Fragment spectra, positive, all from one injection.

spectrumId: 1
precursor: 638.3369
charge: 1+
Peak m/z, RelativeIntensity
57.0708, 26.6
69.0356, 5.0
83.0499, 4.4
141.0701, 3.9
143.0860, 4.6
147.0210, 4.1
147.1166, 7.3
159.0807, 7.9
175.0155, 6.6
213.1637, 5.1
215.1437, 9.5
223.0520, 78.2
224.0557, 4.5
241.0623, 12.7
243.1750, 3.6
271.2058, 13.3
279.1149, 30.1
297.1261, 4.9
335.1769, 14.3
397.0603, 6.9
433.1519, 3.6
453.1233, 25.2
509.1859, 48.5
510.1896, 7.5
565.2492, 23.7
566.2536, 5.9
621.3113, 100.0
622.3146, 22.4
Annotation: [M+NH4]+ of C33H50O7P2; best candidate, uncertain: CC(C)(C)c1ccc(OP2OCC3(CO2)COP(=O)(Oc2ccc(C(C)(C)C)cc2C(C)(C)C)OC3)c(C(C)(C)C)c1. Estimated probability 0.55. tR 6.9 min.
Fragment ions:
- 621.3113 = C33H51O7P2+ loss of NH3
- 565.2492 = C29H43O7P2+ loss of C4H11N
- 509.1859 = C25H35O7P2+
- 453.1233 = C21H27O7P2+
- 397.0603 = C17H19O7P2+
- 297.1261 = C15H22O4P+
- 271.2058 = C19H27O+
- 241.0623 = C11H14O4P+
- 215.1437 = C15H19O+
- 213.1637 = C16H21+
- 175.0155 = C6H8O4P+
- 159.0807 = C11H11O+
- 147.1166 = C11H15+
- 147.0210 = C5H8O3P+
- 143.0860 = C11H11+
- 83.0499 = C5H7O+
- 57.0708 = C4H9+
Candidates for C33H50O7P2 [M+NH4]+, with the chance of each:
- CC(C)(C)c1ccc(OP2OCC3(CO2)COP(=O)(Oc2ccc(C(C)(C)C)cc2C(C)(C)C)OC3)c(C(C)(C)C)c1, p=55%
- something else, p=45%

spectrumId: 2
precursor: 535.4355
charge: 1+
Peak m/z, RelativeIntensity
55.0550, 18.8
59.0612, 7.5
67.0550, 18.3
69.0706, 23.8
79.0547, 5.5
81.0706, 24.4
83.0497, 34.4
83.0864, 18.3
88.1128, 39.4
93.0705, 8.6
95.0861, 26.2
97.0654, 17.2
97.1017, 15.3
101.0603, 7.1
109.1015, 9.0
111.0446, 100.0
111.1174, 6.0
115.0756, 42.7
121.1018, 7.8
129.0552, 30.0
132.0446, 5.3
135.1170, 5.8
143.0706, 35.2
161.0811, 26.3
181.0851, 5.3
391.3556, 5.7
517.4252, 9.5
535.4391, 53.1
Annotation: Low-mass fragments fit 121.1018 C9H13+, 111.1174 C8H15+, 109.1015 C8H13+, 97.1017 C7H13+, 95.0861 C7H11+, 93.0705 C7H9+, 88.1128 C5H14N+, 83.0864 C6H11+, 81.0706 C6H9+, 79.0547 C6H7+, 69.0706 C5H9+, 67.0550 C5H7+, 59.0612 C2H7N2+, 55.0550 C4H7+. tR 6.8 min.

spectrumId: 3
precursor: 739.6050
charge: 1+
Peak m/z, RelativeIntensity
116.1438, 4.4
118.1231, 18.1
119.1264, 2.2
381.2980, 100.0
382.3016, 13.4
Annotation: Ion formula probably C42H84NaO8+. Estimated probability 0.84. tR 6.8 min.
Fragment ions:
- 381.2980 = C21H42NaO4+

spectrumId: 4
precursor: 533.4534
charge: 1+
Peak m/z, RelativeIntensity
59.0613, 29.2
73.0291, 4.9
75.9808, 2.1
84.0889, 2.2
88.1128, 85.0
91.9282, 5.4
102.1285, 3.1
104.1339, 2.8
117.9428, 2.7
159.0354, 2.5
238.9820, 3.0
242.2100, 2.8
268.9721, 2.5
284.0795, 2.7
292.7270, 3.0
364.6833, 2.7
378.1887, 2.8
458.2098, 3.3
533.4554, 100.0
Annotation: Ion formula C32H62NaO4+; adduct and structure open. This ion alone may not settle the call. Much of the strong signal is not assigned to this ion. tR 6.9 min.

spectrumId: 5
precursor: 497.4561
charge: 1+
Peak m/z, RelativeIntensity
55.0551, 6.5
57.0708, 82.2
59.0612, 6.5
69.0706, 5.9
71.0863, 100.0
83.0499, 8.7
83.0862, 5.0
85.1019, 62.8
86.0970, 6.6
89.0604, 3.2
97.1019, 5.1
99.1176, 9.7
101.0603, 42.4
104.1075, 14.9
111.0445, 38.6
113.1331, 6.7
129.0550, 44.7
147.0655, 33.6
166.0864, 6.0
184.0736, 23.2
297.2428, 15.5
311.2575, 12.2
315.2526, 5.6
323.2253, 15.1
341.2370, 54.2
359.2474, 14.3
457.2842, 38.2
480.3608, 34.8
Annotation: Ion formula probably C31H61O4+. Likely class: Fatty Acyls. Estimated probability 0.87. tR 6.8 min.
Fragment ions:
- 315.2526 = C18H35O4+
- 311.2575 = C19H35O3+
- 297.2428 = C18H33O3+
- 147.0655 = C6H11O4+
- 129.0550 = C6H9O3+
- 113.1331 = C8H17+
- 111.0445 = C6H7O2+
- 101.0603 = C5H9O2+
- 99.1176 = C7H15+
- 97.1019 = C7H13+
- 85.1019 = C6H13+
- 83.0862 = C6H11+
- 83.0499 = C5H7O+
- 71.0863 = C5H11+
- 69.0706 = C5H9+
- 57.0708 = C4H9+
- 55.0551 = C4H7+

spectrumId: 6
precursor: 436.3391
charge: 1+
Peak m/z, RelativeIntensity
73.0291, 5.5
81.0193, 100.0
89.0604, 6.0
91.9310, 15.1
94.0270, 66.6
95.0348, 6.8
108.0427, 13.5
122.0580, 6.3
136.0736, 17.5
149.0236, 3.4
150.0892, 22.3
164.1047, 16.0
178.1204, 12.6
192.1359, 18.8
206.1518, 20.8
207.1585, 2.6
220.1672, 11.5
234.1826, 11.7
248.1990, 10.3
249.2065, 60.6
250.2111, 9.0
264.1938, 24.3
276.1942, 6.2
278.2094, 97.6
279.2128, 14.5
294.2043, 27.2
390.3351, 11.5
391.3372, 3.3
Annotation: Ion formula probably C26H46NO4+. This scan alone may not settle the call. Estimated probability 0.81. tR 6.9 min.
Fragment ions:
- 249.2065 = C13H29O4+
- 95.0348 = C2H7O4+
- 81.0193 = CH5O4+
- 73.0291 = C3H5O2+

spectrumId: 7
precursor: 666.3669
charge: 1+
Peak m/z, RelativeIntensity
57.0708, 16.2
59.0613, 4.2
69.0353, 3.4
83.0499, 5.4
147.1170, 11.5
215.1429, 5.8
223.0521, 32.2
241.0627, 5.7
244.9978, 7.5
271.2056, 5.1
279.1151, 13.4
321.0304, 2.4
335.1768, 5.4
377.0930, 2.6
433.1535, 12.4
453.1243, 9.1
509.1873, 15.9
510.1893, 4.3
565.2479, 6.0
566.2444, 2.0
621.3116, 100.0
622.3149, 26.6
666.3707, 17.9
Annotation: Losses from the precursor: C2H7N to 621.3116. Low-mass fragments fit 57.0708 C4H9+. tR 6.8 min.

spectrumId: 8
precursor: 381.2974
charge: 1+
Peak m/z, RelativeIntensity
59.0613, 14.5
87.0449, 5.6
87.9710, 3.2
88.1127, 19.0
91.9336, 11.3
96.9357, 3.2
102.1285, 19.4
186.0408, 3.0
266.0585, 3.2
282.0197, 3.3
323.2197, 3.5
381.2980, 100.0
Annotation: Ion formula C21H42NaO4+; adduct and structure open. This ion alone may not settle the call. tR 6.9 min.

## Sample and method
Source: Homo sapiens
Mass spectrometer: Q-Exactive
Study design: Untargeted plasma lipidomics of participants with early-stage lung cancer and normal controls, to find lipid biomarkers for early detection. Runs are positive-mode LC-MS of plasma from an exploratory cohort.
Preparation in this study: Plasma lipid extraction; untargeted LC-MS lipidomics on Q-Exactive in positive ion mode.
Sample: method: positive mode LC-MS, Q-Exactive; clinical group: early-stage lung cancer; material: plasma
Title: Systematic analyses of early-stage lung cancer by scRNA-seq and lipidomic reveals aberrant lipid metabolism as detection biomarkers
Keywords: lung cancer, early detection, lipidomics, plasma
